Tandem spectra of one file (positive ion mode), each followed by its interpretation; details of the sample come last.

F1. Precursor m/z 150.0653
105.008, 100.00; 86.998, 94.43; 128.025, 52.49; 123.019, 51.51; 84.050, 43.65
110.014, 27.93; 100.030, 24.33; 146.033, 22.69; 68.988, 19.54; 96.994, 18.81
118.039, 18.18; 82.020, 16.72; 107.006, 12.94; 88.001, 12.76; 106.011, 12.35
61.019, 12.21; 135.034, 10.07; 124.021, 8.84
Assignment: Losses from the precursor: CH4O to 118.039, C2H7N to 105.008. Retention time: 0.4 min.

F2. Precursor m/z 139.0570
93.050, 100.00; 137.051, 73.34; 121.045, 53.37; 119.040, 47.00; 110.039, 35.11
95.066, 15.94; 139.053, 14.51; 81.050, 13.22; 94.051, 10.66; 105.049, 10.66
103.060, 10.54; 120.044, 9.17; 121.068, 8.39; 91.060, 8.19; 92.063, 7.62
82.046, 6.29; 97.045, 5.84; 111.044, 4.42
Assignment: Losses from the precursor: CO2 to 95.066, CH2O2 to 93.050. Retention time: 0.4 min.

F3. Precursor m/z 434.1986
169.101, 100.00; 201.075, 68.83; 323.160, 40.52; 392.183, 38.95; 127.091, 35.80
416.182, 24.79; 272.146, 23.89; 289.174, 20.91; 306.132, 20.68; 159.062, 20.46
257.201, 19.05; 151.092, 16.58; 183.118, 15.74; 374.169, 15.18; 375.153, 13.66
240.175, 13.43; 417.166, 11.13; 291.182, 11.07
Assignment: Losses from the precursor: C6H10O5 to 272.146. Retention time: 1.1 min.

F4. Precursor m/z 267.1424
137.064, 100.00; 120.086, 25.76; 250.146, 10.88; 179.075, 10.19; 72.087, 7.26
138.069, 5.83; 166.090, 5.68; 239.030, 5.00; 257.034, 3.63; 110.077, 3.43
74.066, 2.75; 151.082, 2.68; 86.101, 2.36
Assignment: Candidate ion formulas, none certain: C15H23O2S+ (score 0.10, explains 30%). Retention time: 2.4 min.

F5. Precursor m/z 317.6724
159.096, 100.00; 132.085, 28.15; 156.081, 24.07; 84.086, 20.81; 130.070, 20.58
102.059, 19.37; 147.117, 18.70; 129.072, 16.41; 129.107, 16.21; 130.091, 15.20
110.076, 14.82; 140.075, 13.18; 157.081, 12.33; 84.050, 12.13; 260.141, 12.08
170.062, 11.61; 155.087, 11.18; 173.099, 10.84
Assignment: Not annotated. Retention time: 2.6 min.

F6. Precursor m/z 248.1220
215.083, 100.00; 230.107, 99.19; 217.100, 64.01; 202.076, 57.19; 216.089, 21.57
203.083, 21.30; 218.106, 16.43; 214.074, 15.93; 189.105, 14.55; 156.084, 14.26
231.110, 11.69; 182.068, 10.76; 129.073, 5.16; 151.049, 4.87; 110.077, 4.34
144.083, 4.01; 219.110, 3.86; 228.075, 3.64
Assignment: Likely metal adduct ion. Retention time: 2.6 min.

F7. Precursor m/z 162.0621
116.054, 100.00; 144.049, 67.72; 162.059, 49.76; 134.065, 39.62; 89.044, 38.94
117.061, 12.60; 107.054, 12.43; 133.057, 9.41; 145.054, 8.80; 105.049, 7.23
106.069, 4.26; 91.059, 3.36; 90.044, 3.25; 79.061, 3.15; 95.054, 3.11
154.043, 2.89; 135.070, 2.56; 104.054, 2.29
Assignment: Likely formula C6H11NO2S ([M+H]+, ion C6H12NO2S+). Retention time: 2.7 min.
Annotated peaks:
89.044 C4H9S+ (C2H3NO2 lost)
106.069 C4H12NS+ (C2O2 lost)
107.054 C4H11OS+ (C2HNO lost)
116.054 C5H10NS+ (CH2O2 lost)
134.065 C5H12NOS+ (CO lost)
144.049 C6H10NOS+ (H2O lost)
162.059 C6H12NO2S+ (precursor)

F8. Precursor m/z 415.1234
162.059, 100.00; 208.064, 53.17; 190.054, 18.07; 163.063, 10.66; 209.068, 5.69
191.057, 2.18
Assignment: The ion at 208.064 would be the monomer if this is a proton-bound dimer. Candidate ion formulas, none certain: C14H27N2O8S2+ (score 0.16, explains 100%). Retention time: 2.8 min.

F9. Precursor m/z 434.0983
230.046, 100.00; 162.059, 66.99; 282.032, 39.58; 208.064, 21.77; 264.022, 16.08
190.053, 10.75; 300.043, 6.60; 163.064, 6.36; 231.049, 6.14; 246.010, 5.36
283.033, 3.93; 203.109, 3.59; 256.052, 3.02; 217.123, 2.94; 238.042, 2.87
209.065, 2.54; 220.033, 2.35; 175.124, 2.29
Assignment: Candidate ion formulas, none certain: C15H21N3O10P+ (score 0.27, explains 98%). Retention time: 2.8 min.

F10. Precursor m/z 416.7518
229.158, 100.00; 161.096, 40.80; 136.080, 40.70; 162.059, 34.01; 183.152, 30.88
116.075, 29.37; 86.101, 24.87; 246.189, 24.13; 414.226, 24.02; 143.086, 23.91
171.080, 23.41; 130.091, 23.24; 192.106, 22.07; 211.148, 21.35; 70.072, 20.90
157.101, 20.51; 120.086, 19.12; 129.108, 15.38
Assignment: Low-mass fragments fit 143.086 C11H11+. Retention time: 2.9 min.

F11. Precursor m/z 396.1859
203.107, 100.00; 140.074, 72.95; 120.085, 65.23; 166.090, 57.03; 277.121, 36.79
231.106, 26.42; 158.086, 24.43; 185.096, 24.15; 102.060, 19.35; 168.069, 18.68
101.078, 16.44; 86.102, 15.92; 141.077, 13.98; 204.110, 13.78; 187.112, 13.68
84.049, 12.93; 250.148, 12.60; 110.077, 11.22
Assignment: Not annotated. Retention time: 2.9 min.

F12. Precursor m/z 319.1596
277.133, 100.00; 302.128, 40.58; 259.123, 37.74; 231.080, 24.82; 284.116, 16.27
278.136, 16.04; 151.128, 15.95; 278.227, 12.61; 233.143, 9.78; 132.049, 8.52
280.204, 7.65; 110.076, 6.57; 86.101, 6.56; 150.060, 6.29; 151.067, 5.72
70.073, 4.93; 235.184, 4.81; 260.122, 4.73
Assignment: Likely metal adduct ion. Retention time: 2.9 min.

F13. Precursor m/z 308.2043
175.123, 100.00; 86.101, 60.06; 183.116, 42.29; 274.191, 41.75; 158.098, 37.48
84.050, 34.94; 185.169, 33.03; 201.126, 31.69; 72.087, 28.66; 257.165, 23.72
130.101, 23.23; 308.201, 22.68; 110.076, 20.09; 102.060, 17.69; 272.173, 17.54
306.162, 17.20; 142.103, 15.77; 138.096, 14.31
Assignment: Low-mass fragments fit 158.098 C11H12N+. Retention time: 2.9 min.

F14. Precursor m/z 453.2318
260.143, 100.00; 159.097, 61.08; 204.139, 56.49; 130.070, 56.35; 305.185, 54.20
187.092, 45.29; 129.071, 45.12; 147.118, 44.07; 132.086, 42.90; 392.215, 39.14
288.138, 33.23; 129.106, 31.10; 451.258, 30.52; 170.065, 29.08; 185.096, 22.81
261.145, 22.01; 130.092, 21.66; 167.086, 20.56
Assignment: Low-mass fragments fit 129.071 C10H9+. Retention time: 2.9 min.

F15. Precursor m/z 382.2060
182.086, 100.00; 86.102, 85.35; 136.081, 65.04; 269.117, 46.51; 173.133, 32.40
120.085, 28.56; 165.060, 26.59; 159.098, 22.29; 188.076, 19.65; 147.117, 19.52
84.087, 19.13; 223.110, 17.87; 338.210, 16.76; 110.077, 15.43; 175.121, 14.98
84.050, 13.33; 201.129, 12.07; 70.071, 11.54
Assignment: Unknown. Retention time: 3.0 min.

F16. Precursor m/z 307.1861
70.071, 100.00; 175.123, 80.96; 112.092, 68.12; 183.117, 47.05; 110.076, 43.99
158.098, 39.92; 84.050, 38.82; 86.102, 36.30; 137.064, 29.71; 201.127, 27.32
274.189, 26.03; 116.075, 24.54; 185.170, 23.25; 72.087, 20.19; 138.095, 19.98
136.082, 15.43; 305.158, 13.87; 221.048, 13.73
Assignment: Low-mass fragments fit 158.098 C11H12N+. Retention time: 3.0 min.

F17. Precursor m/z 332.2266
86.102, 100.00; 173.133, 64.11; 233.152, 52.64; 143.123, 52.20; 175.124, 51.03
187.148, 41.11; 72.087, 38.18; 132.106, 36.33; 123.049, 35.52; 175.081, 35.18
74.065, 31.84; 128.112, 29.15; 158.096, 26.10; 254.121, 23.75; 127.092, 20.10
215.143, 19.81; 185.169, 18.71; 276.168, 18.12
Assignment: Tentative composition C20H30NO3+. This spectrum alone may not be enough to confirm it. Some main peaks are unassigned, so the spectrum may be mixed. Retention time: 3.2 min.

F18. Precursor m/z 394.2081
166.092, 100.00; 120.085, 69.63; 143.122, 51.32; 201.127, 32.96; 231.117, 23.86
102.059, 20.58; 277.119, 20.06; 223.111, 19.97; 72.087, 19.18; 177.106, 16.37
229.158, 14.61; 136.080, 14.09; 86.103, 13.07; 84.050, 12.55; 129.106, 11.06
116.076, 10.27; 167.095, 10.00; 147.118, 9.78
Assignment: Low-mass fragments fit 147.118 C11H15+. Retention time: 3.3 min.

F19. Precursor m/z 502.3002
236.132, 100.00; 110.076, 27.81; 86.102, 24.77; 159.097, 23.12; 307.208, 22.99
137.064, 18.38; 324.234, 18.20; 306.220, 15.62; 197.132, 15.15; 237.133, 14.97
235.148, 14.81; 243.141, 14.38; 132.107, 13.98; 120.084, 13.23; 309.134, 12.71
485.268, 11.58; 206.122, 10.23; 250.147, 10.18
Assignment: Not annotated. Retention time: 3.6 min.

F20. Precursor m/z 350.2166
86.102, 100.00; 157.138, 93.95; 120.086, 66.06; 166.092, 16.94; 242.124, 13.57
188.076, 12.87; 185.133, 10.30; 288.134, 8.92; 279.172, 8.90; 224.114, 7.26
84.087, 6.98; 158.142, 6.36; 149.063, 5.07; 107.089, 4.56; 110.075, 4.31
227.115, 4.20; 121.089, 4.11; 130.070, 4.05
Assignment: Tentative composition C20H32NO2S+. A better scan would help confirm this. Some main peaks are unassigned, so the spectrum may be mixed. Retention time: 3.7 min.

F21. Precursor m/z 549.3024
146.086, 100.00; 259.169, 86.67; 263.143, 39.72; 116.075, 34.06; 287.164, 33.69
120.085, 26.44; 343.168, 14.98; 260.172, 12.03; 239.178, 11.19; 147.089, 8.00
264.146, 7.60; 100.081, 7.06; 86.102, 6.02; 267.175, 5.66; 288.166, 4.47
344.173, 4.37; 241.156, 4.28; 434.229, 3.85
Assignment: Candidate ion formulas, none certain: C29H45N2O6S+ (score 0.09, explains 86%). Retention time: 3.9 min.

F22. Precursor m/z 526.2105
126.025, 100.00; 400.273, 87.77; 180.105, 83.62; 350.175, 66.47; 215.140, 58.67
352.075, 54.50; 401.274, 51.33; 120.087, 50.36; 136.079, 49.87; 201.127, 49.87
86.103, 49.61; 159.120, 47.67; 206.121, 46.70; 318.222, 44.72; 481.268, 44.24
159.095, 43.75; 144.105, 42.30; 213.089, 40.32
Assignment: Losses from the precursor: C6H8O6 to 350.175. Retention time: 3.9 min.

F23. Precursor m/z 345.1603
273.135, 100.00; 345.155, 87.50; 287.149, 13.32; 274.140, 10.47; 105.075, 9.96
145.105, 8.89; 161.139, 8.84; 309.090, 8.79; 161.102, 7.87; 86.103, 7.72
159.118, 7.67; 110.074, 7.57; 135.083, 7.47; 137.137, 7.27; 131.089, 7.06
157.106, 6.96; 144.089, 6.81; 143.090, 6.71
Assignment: Low-mass fragments fit 161.139 C6H17N4O+, 159.118 C12H15+. Retention time: 3.9 min.

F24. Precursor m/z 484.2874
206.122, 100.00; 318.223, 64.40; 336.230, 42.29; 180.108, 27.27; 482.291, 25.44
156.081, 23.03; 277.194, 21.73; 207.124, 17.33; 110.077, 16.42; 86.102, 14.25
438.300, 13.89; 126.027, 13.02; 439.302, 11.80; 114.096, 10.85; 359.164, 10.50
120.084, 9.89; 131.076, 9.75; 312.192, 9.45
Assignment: Tentative composition C27H38N3O5+. A better scan would help confirm this. Retention time: 4.0 min.

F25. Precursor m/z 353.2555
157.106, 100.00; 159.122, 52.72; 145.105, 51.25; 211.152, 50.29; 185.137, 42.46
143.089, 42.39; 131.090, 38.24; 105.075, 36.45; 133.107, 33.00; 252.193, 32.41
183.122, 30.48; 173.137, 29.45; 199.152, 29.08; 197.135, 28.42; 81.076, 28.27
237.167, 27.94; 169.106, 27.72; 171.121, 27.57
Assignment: Candidate ion formulas, none certain: C21H37O2S+ (score 0.18, explains 87%). Retention time: 4.5 min.

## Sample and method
Source: Mus musculus
Mass spectrometer: impact
Time: day 21 post-infection
Method: LC-MS C18 positive ESI, maXis Impact
Infection phase: post
Material: feces
Treatment: Trypanosoma cruzi infection (CL+Luc)
Latitude and longitude as deposited: 32.84 N, 117.26 W
Health: Chagas disease (infected)
Extract: 50% methanol
MassIVE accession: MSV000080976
